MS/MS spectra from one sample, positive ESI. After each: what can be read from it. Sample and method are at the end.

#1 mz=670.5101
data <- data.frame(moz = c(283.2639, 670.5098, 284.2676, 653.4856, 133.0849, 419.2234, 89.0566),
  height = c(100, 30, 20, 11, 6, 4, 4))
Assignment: Ion formula probably C34H72NO11+. Another ion of the same compound would help confirm this. Retention time: 441 s.

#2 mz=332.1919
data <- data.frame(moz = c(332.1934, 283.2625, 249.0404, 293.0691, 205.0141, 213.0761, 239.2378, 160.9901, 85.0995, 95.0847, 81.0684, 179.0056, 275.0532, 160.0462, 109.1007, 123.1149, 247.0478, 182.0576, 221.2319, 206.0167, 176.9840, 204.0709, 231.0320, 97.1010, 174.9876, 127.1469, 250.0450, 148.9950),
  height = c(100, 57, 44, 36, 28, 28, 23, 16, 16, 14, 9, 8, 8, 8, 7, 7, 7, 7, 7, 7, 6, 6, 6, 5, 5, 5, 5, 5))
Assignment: By mass alone: 109.1007 C8H13+, 97.1010 C7H13+, 95.0847 C7H11+. No confident formula. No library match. Retention time: 442 s.

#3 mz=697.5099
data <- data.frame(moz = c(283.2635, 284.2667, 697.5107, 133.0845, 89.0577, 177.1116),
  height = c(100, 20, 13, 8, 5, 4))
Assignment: Ion formula probably C36H73O12+. Another ion of the same compound would help confirm this. Retention time: 439 s.
Peaks:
697.5107 precursor
283.2635 C18H35O2+
177.1116 C8H17O4+
133.0845 C6H13O3+

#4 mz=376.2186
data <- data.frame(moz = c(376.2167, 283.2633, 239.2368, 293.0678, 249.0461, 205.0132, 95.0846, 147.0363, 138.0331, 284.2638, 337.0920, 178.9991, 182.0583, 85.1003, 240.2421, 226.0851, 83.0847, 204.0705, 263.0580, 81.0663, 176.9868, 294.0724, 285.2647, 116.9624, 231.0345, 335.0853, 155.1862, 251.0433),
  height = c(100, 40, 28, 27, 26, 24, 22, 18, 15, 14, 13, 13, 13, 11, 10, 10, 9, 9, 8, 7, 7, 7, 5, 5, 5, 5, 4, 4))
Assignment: By mass alone: 95.0846 C7H11+, 85.1003 C6H13+, 83.0847 C6H11+. No confident formula. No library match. Retention time: 440 s.

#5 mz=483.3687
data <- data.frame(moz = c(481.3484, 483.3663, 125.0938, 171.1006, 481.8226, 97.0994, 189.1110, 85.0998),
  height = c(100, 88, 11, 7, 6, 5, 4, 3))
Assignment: Ion formula probably C28H51O6+. A better scan would help confirm this. Retention time: 457 s.

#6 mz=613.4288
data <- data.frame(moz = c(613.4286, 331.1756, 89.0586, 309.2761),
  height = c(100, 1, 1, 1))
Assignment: C32H62NaO9+; most likely C32H62O9 as [M+Na]+. No structure assigned. Likely class: Fatty Acyls. A better scan would help confirm this. Retention time: 451 s.
Possible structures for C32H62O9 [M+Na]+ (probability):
CCCCCCCCC=CCCCCCCCC(=O)OCCOCCOCCOCCOCCOCCOCCO (in silico), p=13%
none of these, p=87%
Peaks:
613.4286 precursor
331.1756 C16H27O7+
309.2761 C18H38NaO2+

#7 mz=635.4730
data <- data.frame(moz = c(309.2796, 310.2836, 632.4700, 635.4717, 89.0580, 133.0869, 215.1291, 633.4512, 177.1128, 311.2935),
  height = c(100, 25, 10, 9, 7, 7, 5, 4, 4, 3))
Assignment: Ion formula C34H67O10+; adduct and structure open. A better scan would help confirm this. Retention time: 449 s.

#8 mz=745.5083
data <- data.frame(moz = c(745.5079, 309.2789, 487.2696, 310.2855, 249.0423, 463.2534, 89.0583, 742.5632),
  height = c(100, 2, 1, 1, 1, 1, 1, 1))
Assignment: Ion formula probably C38H74NaO12+. Retention time: 446 s.
Possible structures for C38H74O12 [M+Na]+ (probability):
CCCCCCCCC=CCCCCCCCC(=O)OCCOCCOCCOCCOCCOCCOCCOCCOCCOCCO (in silico), p=22%
none of these, p=78%
Peaks:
745.5079 precursor
463.2534 C22H39O10+
309.2789 C20H37O2+

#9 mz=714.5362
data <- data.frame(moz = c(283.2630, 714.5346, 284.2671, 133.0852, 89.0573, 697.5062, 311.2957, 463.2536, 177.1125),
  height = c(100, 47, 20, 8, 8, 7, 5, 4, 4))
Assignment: Ion formula probably C36H76NO12+. Another ion of the same compound would help confirm this. Retention time: 439 s.
Peaks:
714.5346 precursor
697.5062 C36H73O12+ (loss of NH3)
283.2630 C18H35O2+
133.0852 C6H13O3+

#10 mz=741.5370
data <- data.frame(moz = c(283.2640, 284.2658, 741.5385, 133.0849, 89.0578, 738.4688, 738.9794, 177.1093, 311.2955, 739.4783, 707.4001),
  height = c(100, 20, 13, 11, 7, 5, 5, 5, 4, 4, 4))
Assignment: Ion formula probably C38H77O13+. A better scan would help confirm this. Retention time: 439 s.

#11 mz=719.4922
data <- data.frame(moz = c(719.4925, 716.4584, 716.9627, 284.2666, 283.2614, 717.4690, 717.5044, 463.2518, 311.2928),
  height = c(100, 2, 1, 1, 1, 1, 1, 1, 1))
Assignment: Ion formula probably C36H72NaO12+. A better scan would help confirm this. Retention time: 440 s.

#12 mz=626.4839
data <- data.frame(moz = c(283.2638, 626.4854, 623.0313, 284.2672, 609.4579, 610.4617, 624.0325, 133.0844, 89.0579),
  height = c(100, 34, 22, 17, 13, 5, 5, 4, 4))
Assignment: Ion formula probably C32H68NO10+. Another ion of the same compound would help confirm this. Retention time: 442 s.

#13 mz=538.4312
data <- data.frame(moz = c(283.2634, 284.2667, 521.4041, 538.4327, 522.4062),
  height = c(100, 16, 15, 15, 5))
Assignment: [M+NH4]+ of C28H56O8; probably CCCCCCCCCCCCCCCC(=O)OCCOCCOCCOCCOCCOCCO or a near isomer. Likely class: Fatty Acyls. Retention time: 445 s.
Possible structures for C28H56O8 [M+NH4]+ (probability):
CCCCCCCCCCCCCCCC(=O)OCCOCCOCCOCCOCCOCCO, p=72%
none of these, p=28%
Peaks:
538.4327 precursor
521.4041 C28H57O8+ (loss of NH3)
283.2634 C18H35O2+

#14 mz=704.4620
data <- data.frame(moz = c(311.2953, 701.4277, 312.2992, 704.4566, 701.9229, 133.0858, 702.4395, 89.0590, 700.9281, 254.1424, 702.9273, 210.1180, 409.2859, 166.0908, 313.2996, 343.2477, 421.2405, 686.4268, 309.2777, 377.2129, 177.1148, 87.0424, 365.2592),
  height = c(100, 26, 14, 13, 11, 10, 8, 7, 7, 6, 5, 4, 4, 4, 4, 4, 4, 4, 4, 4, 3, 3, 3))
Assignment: By mass alone: 133.0858 C6H13O3+, 89.0590 C4H9O2+. No confident formula. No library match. Retention time: 456 s.

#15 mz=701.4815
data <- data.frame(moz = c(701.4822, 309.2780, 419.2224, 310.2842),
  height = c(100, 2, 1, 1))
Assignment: [M+Na]+ of C36H70O11; probably CCCCCCCCC=CCCCCCCCC(=O)OCCOCCOCCOCCOCCOCCOCCOCCOCCO or a near isomer. Retention time: 448 s.
Possible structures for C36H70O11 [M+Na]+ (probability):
CCCCCCCCC=CCCCCCCCC(=O)OCCOCCOCCOCCOCCOCCOCCOCCOCCO, p=73%
none of these, p=27%
Peaks:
701.4822 precursor
419.2224 C18H36NaO9+
309.2780 C20H37O2+

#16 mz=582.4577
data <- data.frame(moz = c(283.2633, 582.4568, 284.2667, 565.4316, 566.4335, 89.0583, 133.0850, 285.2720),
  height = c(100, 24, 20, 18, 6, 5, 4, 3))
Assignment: [M+NH4]+ of C30H60O9; probably CCCCCCCCCCCCCCCC(=O)OCCOCCOCCOCCOCCOCCOCCO or a near isomer. Retention time: 443 s.
Possible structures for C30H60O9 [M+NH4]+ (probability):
CCCCCCCCCCCCCCCC(=O)OCCOCCOCCOCCOCCOCCOCCO, p=75%
none of these, p=25%
Peaks:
582.4568 precursor
565.4316 C30H61O9+ (loss of NH3)
283.2633 C18H35O2+

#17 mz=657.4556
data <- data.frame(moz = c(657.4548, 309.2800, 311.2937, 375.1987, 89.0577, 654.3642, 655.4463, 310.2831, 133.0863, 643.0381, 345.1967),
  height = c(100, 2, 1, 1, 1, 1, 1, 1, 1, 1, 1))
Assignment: Ion formula C34H66NaO10+; adduct and structure open. A better scan would help confirm this. Retention time: 447 s.

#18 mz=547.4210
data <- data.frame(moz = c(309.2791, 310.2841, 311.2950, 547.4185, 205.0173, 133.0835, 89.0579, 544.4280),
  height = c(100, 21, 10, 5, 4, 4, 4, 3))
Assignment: Tentatively CCCCCCCCC=CCCCCCCCC(=O)OCCOCCOCCOCCOCCOCCO or a related isomer (C30H58O8, [M+H]+). Likely class: Fatty Acyls. Retention time: 452 s.
Possible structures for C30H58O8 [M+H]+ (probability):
CCCCCCCCC=CCCCCCCCC(=O)OCCOCCOCCOCCOCCOCCO, p=53%
none of these, p=47%
Peaks:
547.4185 precursor
309.2791 C20H37O2+

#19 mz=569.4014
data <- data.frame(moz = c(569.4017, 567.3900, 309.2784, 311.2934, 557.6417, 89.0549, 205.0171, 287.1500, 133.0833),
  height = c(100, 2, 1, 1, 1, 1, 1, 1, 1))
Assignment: Ion formula probably C30H58NaO8+. A better scan would help confirm this. Retention time: 453 s.
